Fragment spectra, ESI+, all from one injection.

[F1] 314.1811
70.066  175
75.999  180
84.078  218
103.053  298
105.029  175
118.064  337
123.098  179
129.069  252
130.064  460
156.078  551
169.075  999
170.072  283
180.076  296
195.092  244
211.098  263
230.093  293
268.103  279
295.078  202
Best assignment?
Small ions: 70.066 C4H8N+. It comes off at 1.4 min.

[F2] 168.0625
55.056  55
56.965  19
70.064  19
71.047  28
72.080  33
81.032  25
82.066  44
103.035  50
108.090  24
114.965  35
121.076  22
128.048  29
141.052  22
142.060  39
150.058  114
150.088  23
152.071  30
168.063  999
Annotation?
Tentative composition C6H11NNaO3+. A better scan would help confirm this. It comes off at 1.6 min.

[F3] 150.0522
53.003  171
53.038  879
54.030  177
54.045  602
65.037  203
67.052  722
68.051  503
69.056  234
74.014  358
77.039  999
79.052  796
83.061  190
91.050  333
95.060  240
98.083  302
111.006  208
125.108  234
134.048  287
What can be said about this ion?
Small ions: 83.061 C4H7N2+. It comes off at 1.6 min.

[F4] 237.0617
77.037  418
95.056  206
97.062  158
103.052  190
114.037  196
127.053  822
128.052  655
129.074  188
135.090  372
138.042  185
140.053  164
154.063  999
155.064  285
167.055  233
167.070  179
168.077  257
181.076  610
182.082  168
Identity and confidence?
Not annotated. It comes off at 1.8 min.

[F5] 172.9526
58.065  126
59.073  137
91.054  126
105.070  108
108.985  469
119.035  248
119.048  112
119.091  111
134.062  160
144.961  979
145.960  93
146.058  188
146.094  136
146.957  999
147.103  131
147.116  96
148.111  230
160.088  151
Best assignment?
No confident match or formula. It comes off at 1.9 min.

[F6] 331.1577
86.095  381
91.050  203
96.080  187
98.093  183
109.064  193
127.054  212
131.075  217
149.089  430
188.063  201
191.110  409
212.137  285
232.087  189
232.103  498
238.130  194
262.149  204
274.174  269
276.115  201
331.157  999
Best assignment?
Small ions: 86.095 C5H12N+. It comes off at 1.9 min.

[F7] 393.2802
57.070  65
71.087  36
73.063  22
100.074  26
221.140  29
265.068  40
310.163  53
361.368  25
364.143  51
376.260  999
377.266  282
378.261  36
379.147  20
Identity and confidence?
Tentative composition C21H37N4O3+. Estimated probability 0.60. It comes off at 2.1 min.
Fragment ions: 376.260 C21H34N3O3+ (loss of NH3); 57.070 C4H9+
Possible structures for C21H33N3O3 [M+NH4]+ (probability): CC(C)(C)C(=O)Nc1cc(NC(=O)C(C)(C)C)cc(NC(=O)C(C)(C)C)c1, p=46%; other, p=54%

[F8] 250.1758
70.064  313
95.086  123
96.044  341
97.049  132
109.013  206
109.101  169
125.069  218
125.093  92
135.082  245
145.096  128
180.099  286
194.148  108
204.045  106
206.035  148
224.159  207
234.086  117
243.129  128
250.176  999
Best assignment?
Small ions: 109.101 C8H13+, 95.086 C7H11+, 70.064 C4H8N+. It comes off at 2.2 min.

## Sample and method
Species: Antarctic bacteria
Mass spectrometer: Agilent QTOF
Sample metadata: medium: R2YE; treatment: sodium nitroprusside (SNP)
Project: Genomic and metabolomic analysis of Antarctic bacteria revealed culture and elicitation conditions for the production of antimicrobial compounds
